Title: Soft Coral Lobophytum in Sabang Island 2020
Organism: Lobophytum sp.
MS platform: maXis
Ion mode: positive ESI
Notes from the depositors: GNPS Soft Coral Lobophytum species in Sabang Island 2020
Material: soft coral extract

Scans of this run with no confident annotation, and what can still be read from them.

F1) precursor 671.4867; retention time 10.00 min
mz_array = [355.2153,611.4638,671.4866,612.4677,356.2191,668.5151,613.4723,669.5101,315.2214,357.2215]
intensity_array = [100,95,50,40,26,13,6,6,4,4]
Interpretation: Tentative composition C39H68NaO7+.

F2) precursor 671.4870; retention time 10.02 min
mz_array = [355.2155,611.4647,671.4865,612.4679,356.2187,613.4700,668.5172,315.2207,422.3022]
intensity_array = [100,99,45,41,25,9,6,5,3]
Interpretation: Tentative composition C39H68NaO7+.

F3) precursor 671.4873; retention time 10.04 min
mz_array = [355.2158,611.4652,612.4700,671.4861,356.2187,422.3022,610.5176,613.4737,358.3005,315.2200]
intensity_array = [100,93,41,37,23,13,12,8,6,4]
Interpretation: Tentative composition C39H68NaO7+.

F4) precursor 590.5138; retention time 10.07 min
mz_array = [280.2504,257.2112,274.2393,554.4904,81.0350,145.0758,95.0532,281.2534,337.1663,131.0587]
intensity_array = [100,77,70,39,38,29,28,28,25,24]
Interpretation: Losses from the precursor: 2 H2O to 554.4904. Small ions: 145.0758 C9H9N2+. Formula: undetermined. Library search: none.

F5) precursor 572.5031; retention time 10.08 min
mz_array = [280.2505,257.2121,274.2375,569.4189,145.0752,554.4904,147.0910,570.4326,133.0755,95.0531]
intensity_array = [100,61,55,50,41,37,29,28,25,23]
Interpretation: Losses from the precursor: H2O to 554.4904. Formula: undetermined. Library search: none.

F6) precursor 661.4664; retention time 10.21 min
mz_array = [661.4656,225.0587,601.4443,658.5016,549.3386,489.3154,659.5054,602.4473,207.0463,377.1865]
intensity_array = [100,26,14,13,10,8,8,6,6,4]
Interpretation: Tentative composition C37H66NaO8+.

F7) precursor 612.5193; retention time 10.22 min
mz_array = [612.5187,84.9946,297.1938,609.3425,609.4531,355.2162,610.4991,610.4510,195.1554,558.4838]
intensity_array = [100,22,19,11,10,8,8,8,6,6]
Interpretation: Formula: undetermined. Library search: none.

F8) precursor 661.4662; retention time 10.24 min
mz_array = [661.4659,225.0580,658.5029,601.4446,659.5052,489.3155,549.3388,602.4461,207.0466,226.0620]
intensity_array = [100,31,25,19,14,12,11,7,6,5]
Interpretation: Tentative composition C37H66NaO8+.

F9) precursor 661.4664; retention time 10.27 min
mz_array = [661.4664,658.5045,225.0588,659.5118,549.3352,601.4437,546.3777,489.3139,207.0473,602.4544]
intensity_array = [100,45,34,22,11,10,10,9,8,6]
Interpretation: Tentative composition C37H66NaO8+.

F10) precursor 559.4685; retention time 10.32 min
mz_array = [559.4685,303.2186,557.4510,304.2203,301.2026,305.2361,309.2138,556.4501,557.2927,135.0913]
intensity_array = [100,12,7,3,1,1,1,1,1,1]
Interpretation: Ranked ion formulas (unconfirmed): C31H63N2O6+ (51% of fragment height). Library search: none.

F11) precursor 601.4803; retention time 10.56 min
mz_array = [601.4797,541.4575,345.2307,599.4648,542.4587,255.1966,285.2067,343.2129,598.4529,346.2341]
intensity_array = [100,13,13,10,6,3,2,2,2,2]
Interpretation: Losses from the precursor: C2H4O2 to 541.4575. Formula: undetermined. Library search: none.

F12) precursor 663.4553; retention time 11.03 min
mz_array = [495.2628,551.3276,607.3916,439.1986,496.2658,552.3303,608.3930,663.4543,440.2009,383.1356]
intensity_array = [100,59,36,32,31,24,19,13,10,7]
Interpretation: Tentative composition C42H64O4P+. The call may need more than this one scan.

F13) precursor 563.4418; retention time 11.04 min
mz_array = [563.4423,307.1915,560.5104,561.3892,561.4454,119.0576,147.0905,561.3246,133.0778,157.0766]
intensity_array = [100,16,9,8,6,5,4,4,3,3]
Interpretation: Formula: undetermined. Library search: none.

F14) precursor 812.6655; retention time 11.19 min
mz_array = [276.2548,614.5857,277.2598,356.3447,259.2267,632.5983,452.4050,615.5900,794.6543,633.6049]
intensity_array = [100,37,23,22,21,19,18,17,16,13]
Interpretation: Tentative composition C47H90NO9+.

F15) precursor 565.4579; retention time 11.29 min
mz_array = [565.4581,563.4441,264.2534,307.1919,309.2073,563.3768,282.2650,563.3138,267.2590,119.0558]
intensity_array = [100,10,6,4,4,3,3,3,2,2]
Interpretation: Formula: undetermined. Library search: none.

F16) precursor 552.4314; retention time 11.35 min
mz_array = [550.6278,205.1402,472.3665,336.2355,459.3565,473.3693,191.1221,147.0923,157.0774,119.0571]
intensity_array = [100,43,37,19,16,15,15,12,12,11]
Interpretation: Formula: undetermined. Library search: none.

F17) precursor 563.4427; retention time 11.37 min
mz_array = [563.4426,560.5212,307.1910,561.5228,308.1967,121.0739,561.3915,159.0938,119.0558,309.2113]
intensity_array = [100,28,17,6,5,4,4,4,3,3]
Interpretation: Formula: undetermined. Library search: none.

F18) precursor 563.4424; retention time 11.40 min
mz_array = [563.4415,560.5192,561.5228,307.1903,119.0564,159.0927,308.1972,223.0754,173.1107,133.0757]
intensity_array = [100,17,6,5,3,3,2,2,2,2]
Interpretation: Small ions: 133.0757 C8H9N2+. Formula: undetermined. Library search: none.

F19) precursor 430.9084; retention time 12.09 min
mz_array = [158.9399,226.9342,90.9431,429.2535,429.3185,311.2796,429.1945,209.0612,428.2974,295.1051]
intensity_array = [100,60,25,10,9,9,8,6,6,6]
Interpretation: Likely inorganic or metal-containing ion.

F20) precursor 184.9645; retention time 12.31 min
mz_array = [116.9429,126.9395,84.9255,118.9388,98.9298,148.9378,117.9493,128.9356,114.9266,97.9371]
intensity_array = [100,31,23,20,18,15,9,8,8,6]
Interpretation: Likely inorganic or metal-containing ion.

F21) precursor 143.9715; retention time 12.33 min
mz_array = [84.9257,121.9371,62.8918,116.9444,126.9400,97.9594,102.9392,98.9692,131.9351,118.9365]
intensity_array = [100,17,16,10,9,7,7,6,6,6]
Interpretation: Likely inorganic or metal-containing ion.

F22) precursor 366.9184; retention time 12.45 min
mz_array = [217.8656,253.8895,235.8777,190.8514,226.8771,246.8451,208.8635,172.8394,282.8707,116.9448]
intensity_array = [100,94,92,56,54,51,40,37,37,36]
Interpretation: Likely inorganic or metal-containing ion.

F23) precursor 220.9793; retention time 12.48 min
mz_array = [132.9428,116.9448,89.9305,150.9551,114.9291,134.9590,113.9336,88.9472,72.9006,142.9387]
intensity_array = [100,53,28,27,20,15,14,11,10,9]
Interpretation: Likely inorganic or metal-containing ion.

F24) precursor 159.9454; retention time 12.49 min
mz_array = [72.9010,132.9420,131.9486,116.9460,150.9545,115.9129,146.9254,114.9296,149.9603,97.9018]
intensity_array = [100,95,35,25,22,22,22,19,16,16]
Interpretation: Likely inorganic or metal-containing ion.

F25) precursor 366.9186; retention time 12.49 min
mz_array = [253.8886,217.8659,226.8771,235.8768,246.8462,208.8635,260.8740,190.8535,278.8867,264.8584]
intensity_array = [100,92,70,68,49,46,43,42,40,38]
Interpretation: Likely inorganic or metal-containing ion.

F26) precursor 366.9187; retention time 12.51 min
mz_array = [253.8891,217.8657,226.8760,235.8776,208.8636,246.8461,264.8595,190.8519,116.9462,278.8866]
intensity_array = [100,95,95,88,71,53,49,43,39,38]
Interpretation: Likely inorganic or metal-containing ion.

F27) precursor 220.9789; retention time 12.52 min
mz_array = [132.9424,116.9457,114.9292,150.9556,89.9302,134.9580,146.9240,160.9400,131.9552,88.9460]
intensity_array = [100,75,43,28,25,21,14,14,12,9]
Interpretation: Likely inorganic or metal-containing ion.
